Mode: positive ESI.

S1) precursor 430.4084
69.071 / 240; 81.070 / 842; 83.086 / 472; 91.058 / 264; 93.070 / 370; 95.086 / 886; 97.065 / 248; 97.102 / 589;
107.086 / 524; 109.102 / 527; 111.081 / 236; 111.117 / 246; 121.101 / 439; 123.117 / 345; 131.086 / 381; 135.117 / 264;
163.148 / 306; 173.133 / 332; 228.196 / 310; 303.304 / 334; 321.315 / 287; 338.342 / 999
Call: Fragments with one fitting formula: 173.133 C13H17+, 163.148 C12H19+, 135.117 C10H15+, 131.086 C10H11+, 121.101 C9H13+, 111.117 C8H15+, 111.081 C7H11O+, 109.102 C8H13+, 107.086 C8H11+, 97.102 C7H13+, 97.065 C6H9O+, 95.086 C7H11+, 93.070 C7H9+, 83.086 C6H11+, 81.070 C6H9+, 69.071 C5H9+. Elutes at 5.2 min.

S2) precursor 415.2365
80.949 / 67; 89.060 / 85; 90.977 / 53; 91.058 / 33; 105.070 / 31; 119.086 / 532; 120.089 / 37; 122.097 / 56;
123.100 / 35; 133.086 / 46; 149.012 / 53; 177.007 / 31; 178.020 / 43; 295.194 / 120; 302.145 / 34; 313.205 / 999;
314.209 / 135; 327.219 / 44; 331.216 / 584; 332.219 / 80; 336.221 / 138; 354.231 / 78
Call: Fragments with one fitting formula: 122.097 C8H12N+, 119.086 C9H11+, 89.060 C4H9O2+. Elutes at 5.2 min.

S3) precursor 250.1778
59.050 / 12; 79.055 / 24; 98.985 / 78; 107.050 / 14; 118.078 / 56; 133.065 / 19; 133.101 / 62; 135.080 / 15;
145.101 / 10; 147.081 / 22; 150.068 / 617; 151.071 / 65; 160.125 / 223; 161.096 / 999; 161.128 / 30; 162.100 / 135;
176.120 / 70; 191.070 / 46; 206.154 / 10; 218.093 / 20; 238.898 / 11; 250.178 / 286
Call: Ion formula C13H25NNaO2+; adduct and structure open. Another ion of the same compound would help confirm this. Some main peaks are unassigned, so the spectrum may be mixed. Elutes at 5.2 min.

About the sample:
Sample origin: Mus musculus
Mass spectrometer: Q Exactive Plus
This injection: treatment: imidacloprid; strain: Neuro-2a; material: cells
Dataset: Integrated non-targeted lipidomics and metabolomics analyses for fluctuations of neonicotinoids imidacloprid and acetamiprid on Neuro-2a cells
